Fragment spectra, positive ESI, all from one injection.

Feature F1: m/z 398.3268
353.1944 10
341.2066 15
319.3796 8
271.1540 43
249.0672 9
247.2053 8
209.1180 8 C12H17O3+
199.0720 8
166.0947 11
165.0910 41 C10H13O2+
161.1333 10 C12H17+
133.0859 27
123.1174 8 C9H15+
123.0807 7 C8H11O+
122.0686 8
121.1010 12 C9H13+
121.0648 100 C8H9O+
119.0860 11 C9H11+
109.1013 29 C8H13+
107.0856 13 C8H11+
105.0704 8 C8H9+
95.0857 14 C7H11+
93.0699 16 C7H9+
89.0599 77
87.0438 7 C4H7O2+
85.1013 33 C6H13+
82.9453 7
81.0700 28 C6H9+
74.0966 6 C4H12N+
71.0859 54 C5H11+
69.0703 14 C5H9+
67.0546 8 C5H7+
61.0400 8
59.0609 10
57.0705 53 C4H9+
55.0550 8 C4H7+
Annotation: Tentative composition C23H44NO4+. A better scan would help confirm this. (p = 0.84). tR 4.8 min.

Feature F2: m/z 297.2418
279.2320 25 C18H31O2+
261.2207 17 C18H29O+
251.2381 4 C17H31O+
243.2112 17 C18H27+
233.2267 49 C17H29+
173.1331 7
167.1434 22 C11H19O+
163.1484 15 C12H19+
151.1481 13 C11H19+
149.1329 21 C11H17+
149.0962 6 C10H13O+
147.1174 8 C11H15+
137.1328 23 C10H17+
135.1171 50 C10H15+
133.1018 7 C10H13+
123.1169 21 C9H15+
121.1013 69 C9H13+
109.1014 43 C8H13+
107.0857 32 C8H11+
105.0702 7 C8H9+
97.1012 18 C7H13+
97.0650 4 C6H9O+
95.0856 100 C7H11+
95.0498 11 C6H7O+
93.0700 33 C7H9+
85.1016 6 C6H13+
85.0651 7 C5H9O+
83.0858 37 C6H11+
81.0701 75 C6H9+
79.0545 19 C6H7+
71.0858 16 C5H11+
69.0703 29 C5H9+
67.0546 38 C5H7+
57.0704 14 C4H9+
55.0547 14 C4H7+
55.0186 8 C3H3O+
Annotation: The ion is C18H33O3+. (p = 1.00). tR 4.8 min.

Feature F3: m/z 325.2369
307.2628 4
307.2268 8 C19H31O3+
294.2138 6
293.2109 100 C18H29O3+
275.2003 5 C18H27O2+
137.1328 3
135.1174 3
125.0963 7 C8H13O+
123.1170 4
121.1015 4 C9H13+
109.1013 6 C8H13+
107.0858 5 C8H11+
99.0804 8 C6H11O+
97.1013 5 C7H13+
95.0855 8 C7H11+
93.0700 3
83.0857 4
81.0701 7 C6H9+
71.0859 12 C5H11+
69.0703 6 C5H9+
67.0547 7 C5H7+
62.0605 22
55.0548 4
Annotation: A weak lead: FA 18:3;O2 methyl ester, C19H32O4, [M+H]+. (p = 0.62). tR 4.8 min.

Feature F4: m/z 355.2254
355.2246 100 C21H32NaO3+ precursor
337.2170 4
331.9164 3
313.2122 3
309.8993 4
308.8997 25
307.2274 4 C19H31O3+
218.8675 6
187.0578 10
165.1280 23 C11H17O+
163.1483 3 C12H19+
149.1330 3 C11H17+
147.0269 2
133.1014 5 C10H13+
133.0858 4
123.1174 3 C9H15+
121.1011 4 C9H13+
119.0854 3 C9H11+
111.1171 3 C8H15+
109.1012 13 C8H13+
107.0853 3 C8H11+
105.0697 3 C8H9+
99.0802 3 C6H11O+
97.1012 12 C7H13+
95.0857 16 C7H11+
93.0700 3 C7H9+
91.0541 2 C7H7+
89.0598 10
85.1013 3 C6H13+
83.0858 9 C6H11+
81.0700 12 C6H9+
80.9616 2
73.0287 10 C3H5O2+
71.0857 5 C5H11+
69.0702 15 C5H9+
57.0704 6 C4H9+
Annotation: Tentative composition C21H32NaO3+. A better scan would help confirm this. (p = 0.82). tR 4.8 min.
Chance of each structure for C21H32O3 [M+Na]+: 17alpha-hydroxypregnenolone, CC(=O)C1(O)CCC2C3CC=C4CC(O)CCC4(C)C3CCC21C 0.18; Alfaxalone, CC(=O)C1CCC2C3CCC4CC(O)CCC4(C)C3C(=O)CC12C 0.05; 21-Hydroxypregnenolone, CC12CCC(O)CC1=CCC1C2CCC2(C)C(C(=O)CO)CCC12 0.03; something else 0.74

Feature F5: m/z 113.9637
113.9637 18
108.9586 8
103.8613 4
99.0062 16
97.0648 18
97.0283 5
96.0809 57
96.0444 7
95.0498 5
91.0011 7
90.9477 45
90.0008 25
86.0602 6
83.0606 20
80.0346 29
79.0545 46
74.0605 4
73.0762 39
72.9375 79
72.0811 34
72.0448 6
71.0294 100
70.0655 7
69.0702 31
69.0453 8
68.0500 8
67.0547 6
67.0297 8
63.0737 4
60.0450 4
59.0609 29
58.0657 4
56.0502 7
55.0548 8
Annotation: Unknown. tR 4.8 min.

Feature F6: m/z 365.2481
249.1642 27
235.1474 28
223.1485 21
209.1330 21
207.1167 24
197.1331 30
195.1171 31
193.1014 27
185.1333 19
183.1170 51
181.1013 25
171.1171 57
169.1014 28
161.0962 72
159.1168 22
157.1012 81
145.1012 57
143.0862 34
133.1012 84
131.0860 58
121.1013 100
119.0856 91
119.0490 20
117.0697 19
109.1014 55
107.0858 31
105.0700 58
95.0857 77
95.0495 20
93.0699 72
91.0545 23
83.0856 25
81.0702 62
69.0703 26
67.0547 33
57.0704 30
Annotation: Tentative formulas, best first: C25H33O2+ (100% of fragment height). Assuming C25H33O2+: assigned ions: 249.1642 C19H21+, 235.1474 C18H19+, 223.1485 C17H19+, 209.1330 C16H17+, 207.1167 C16H15+, 197.1331 C15H17+, 195.1171 C15H15+, 193.1014 C15H13+, 185.1333 C14H17+, 183.1170 C14H15+, 181.1013 C14H13+, 171.1171 C13H15+, 169.1014 C13H13+, 161.0962 C11H13O+, 159.1168 C12H15+, 157.1012 C12H13+, 145.1012 C11H13+, 143.0862 C11H11+, 133.1012 C10H13+, 131.0860 C10H11+, 121.1013 C9H13+, 119.0856 C9H11+, 119.0490 C8H7O+, 117.0697 C9H9+, 109.1014 C8H13+, 107.0858 C8H11+, 105.0700 C8H9+, 95.0857 C7H11+, 95.0495 C6H7O+, 93.0699 C7H9+, 91.0545 C7H7+, 83.0856 C6H11+, 81.0702 C6H9+, 69.0703 C5H9+, 67.0547 C5H7+, 57.0704 C4H9+. tR 4.8 min.

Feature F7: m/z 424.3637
239.1491 79 C10H23O6+
195.1235 5 C8H19O5+
177.1127 10
151.0974 6 C6H15O4+
133.0861 66
123.1174 4 C9H15+
95.0861 6 C7H11+
89.0598 100
81.0705 6 C6H9+
57.0707 5 C4H9+
Annotation: Likely Laureth-5, CCCCCCCCCCCCOCCOCCOCCOCCOCCO or a close isomer (C22H46O6, [M+NH4]+). Likely class: Organooxygen compounds. (p = 0.78). tR 4.9 min.
Chance of each structure for C22H46O6 [M+NH4]+: Laureth-5, CCCCCCCCCCCCOCCOCCOCCOCCOCCO 0.78; something else 0.22

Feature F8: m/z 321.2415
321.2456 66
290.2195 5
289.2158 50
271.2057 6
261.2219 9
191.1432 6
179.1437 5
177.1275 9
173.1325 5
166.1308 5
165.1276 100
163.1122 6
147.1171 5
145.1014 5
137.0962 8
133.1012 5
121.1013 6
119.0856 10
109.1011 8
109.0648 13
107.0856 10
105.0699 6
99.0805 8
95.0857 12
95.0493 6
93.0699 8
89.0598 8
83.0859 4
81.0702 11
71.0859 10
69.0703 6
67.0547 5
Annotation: Tentative formulas, best first: C20H33O3+ (100% of fragment height). Assuming C20H33O3+: peaks explained: 289.2158 C19H29O2+, 271.2057 C19H27O+, 261.2219 C18H29O+, 191.1432 C13H19O+, 179.1437 C12H19O+, 177.1275 C12H17O+, 173.1325 C13H17+, 165.1276 C11H17O+, 163.1122 C11H15O+, 147.1171 C11H15+, 145.1014 C11H13+, 137.0962 C9H13O+, 133.1012 C10H13+, 121.1013 C9H13+, 119.0856 C9H11+, 109.1011 C8H13+, 109.0648 C7H9O+, 107.0856 C8H11+, 105.0699 C8H9+, 99.0805 C6H11O+, 95.0857 C7H11+, 95.0493 C6H7O+, 93.0699 C7H9+, 83.0859 C6H11+, 81.0702 C6H9+, 71.0859 C5H11+, 69.0703 C5H9+, 67.0547 C5H7+. Losses from the precursor: CH4O to 289.2158. tR 4.9 min.

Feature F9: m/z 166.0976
166.0975 43 C8H12N3O+ precursor
149.0710 5 C8H9N2O+
148.0870 14 C8H10N3+
147.0650 3
142.9673 5
125.0821 12
125.0710 10 C6H9N2O+
124.0870 100 C6H10N3+
111.0441 4
107.0605 7 C6H7N2+
99.0442 4
85.0286 8
84.9599 10
84.0445 4
83.0606 11 C4H7N2+
83.0494 7 C5H7O+
81.0337 3
69.0338 21 C4H5O+
61.0289 4
57.0340 5 C3H5O+
Annotation: Ion C8H12N3O+, likely [M+H]+ of C8H11N3O; structure open. (p = 0.79). tR 4.9 min.
Chance of each structure for C8H11N3O [M+H]+: N-(2,4-diaminophenyl)acetamide, CC(=O)Nc1ccc(N)cc1N 0.06; CC(=O)Nc1ccc(C)c(N)n1 (in silico) 0.05; CC(=O)Nc1nc(N)ccc1C (in silico) 0.04; CC(=O)Nc1cc(C)cc(N)n1 (in silico) 0.04; something else 0.81

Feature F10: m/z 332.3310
332.3311 100 C23H42N+ precursor
240.2688 26 C16H34N+
210.1364 2
184.1205 2
183.1166 4
181.1012 2
171.1172 2
159.1173 2
157.1015 3
155.0858 2
145.1014 2
143.0859 5
142.0737 2
141.0700 4
133.1014 3 C10H13+
131.0856 5 C10H11+
129.0699 5
119.0856 3 C9H11+
118.0733 2
117.0701 7 C9H9+
111.0807 2
109.0650 2
107.0858 2
105.0701 3 C8H9+
95.0856 3 C7H11+
93.0699 4 C7H9+
92.0574 4
91.0543 58 C7H7+
85.0650 5
81.0701 3 C6H9+
79.0546 3 C6H7+
67.0547 2 C5H7+
58.0656 17 C3H8N+
57.0340 11
Annotation: Likely Benzyl-dimethyl-tetradecylammonium, CCCCCCCCCCCCCC[N+](C)(C)Cc1ccccc1 or a close isomer (C23H42N, [M]+). Likely class: Benzene and substituted derivatives. (p = 0.79). tR 4.9 min.
Chance of each structure for C23H42N [M]+: Benzyl-dimethyl-tetradecylammonium, CCCCCCCCCCCCCC[N+](C)(C)Cc1ccccc1 0.79; something else 0.21

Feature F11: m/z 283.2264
252.2044 10
251.2006 100 C16H27O2+
242.2844 12
233.1903 16 C16H25O+
223.2055 16 C15H27O+
215.1793 12 C16H23+
205.1950 10 C15H25+
155.1068 67 C9H15O2+
153.1275 16 C10H17O+
149.1326 14 C11H17+
141.1273 17 C9H17O+
141.0911 76 C8H13O2+
135.1169 34 C10H15+
133.1012 12 C10H13+
127.1118 15 C8H15O+
123.1169 30 C9H15+
121.1013 32 C9H13+
113.0961 51 C7H13O+
111.0807 10 C7H11O+
109.1013 62 C8H13+
107.0856 19 C8H11+
99.0805 49 C6H11O+
97.1013 13 C7H13+
97.0649 20 C6H9O+
95.0856 93 C7H11+
93.0699 20 C7H9+
89.0597 11
85.1014 39 C6H13+
85.0650 15 C5H9O+
83.0857 16 C6H11+
81.0701 74 C6H9+
79.0544 12 C6H7+
71.0859 43 C5H11+
69.0703 19 C5H9+
67.0546 50 C5H7+
57.0704 24 C4H9+
Annotation: A weak lead: FA 16:2;O methyl ester, C17H30O3, [M+H]+. (p = 0.52). tR 4.9 min.

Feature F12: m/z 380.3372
335.1449 4
215.9143 3
195.1228 100 C8H19O5+
184.8917 3
177.1622 3
177.1127 6
173.1322 3
159.1170 4 C12H15+
151.0969 4
147.1172 3
145.1016 4
135.1175 4 C10H15+
133.0860 44
131.0863 4 C10H11+
109.1012 5 C8H13+
107.0857 11 C8H11+
107.0702 4 C4H11O3+
105.0701 4 C8H9+
95.0855 17 C7H11+
93.0701 4
91.0547 3
89.0598 98
85.1014 5 C6H13+
85.0650 3
83.0857 5 C6H11+
81.0702 7 C6H9+
71.0859 6 C5H11+
69.0703 12 C5H9+
57.0705 11 C4H9+
Annotation: [M+NH4]+ of C20H42O5; a weak lead is 3,6,9,12-Tetraoxatetracosan-1-ol, CCCCCCCCCCCCOCCOCCOCCOCCO or something close to it. (p = 0.53). tR 4.9 min.
Chance of each structure for C20H42O5 [M+NH4]+: 3,6,9,12-Tetraoxatetracosan-1-ol, CCCCCCCCCCCCOCCOCCOCCOCCO 0.53; something else 0.47

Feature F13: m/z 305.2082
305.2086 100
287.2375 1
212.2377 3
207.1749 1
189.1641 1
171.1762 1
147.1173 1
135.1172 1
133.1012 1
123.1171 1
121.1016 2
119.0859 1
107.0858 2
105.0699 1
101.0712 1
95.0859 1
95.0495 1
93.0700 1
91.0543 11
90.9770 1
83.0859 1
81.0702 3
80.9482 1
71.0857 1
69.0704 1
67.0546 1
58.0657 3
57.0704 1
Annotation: Tentative formulas, best first: C15H25N6O+ (86% of fragment height). Fragments with one fitting formula: 135.1172 C10H15+, 123.1171 C9H15+, 121.1016 C9H13+, 107.0858 C8H11+, 105.0699 C8H9+, 101.0712 C4H9N2O+, 95.0859 C7H11+, 95.0495 C6H7O+, 93.0700 C7H9+, 91.0543 C7H7+, 83.0859 C6H11+, 81.0702 C6H9+, 71.0857 C5H11+, 69.0704 C5H9+, 67.0546 C5H7+, 58.0657 C3H8N+, 57.0704 C4H9+. Often a marker: 91.0543 (benzyl or tropylium); isomers are possible. tR 4.9 min.

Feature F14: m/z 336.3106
320.1554 4
319.2993 16
163.1488 6 C12H19+
151.0967 100 C6H15O4+
133.1009 6 C10H13+
133.0865 6
125.0181 4
123.1171 18 C9H15+
121.1014 6 C9H13+
109.1012 31 C8H13+
107.0856 9 C8H11+
105.0698 5 C8H9+
97.1014 9 C7H13+
95.0856 26 C7H11+
93.0696 5 C7H9+
89.0598 91
85.1014 8 C6H13+
83.0857 19 C6H11+
82.9454 4
81.0699 33 C6H9+
80.9480 7
71.0859 9 C5H11+
69.0702 9 C5H9+
67.0546 7 C5H7+
57.0704 17 C4H9+
55.0547 7 C4H7+
Annotation: Likely Triethylene Glycol Monododecyl Ether, CCCCCCCCCCCCOCCOCCOCCO or a close isomer (C18H38O4, [M+NH4]+). (p = 0.74). tR 4.9 min.
Chance of each structure for C18H38O4 [M+NH4]+: Triethylene Glycol Monododecyl Ether, CCCCCCCCCCCCOCCOCCOCCO 0.74; 2-[2-[2-(3-methylundecoxy)ethoxy]ethoxy]ethanol, CCCCCCCCC(C)CCOCCOCCOCCO 0.03; something else 0.23

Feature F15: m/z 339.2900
321.2790 51 C21H37O2+
321.2421 82
298.2751 37
289.2156 49
261.2216 100 C18H29O+
193.1592 47 C13H21O+
181.1587 8 C12H21O+
163.1482 9 C12H19+
163.1113 10 C11H15O+
161.1323 11 C12H17+
151.1483 29 C11H19+
149.1328 25 C11H17+
145.1013 8 C11H13+
137.1323 11 C10H17+
137.0960 19 C9H13O+
135.1169 21 C10H15+
133.1017 9 C10H13+
127.1117 11 C8H15O+
123.1168 47 C9H15+
121.1013 35 C9H13+
119.0857 9 C9H11+
111.1171 21 C8H15+
109.1013 86 C8H13+
109.0648 9 C7H9O+
107.0856 21 C8H11+
105.0700 10 C8H9+
97.1013 34 C7H13+
95.0857 63 C7H11+
93.0701 13 C7H9+
83.0857 41 C6H11+
81.0701 55 C6H9+
69.0703 55 C5H9+
67.0546 12 C5H7+
60.0449 34
57.0704 48 C4H9+
55.0548 11 C4H7+
Annotation: Ion C21H39O3+, likely [M+H]+ of C21H38O3; structure open. (p = 0.70). tR 4.9 min.

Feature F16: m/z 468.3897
451.3652 12 C24H51O7+
283.1743 15 C12H27O7+
177.1123 15
133.0860 51
97.1013 5 C7H13+
89.0598 100
85.1013 17 C6H13+
73.0652 4 C4H9O+
71.0859 23 C5H11+
57.0704 23 C4H9+
Annotation: [M+NH4]+ of C24H50O7; a weak lead is Hexaethylene glycol monododecyl ether, CCCCCCCCCCCCOCCOCCOCCOCCOCCOCCO or something close to it. (p = 0.57). tR 4.9 min.
Chance of each structure for C24H50O7 [M+NH4]+: Hexaethylene glycol monododecyl ether, CCCCCCCCCCCCOCCOCCOCCOCCOCCOCCO 0.57; something else 0.43

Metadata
Source given for the study: environmental samples
Mass spectrometer: Q Exactive
Preparation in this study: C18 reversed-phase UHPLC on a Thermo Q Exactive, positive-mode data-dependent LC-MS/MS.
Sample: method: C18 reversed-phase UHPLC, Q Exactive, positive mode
Project: EMP 500 Metabolomics
MassIVE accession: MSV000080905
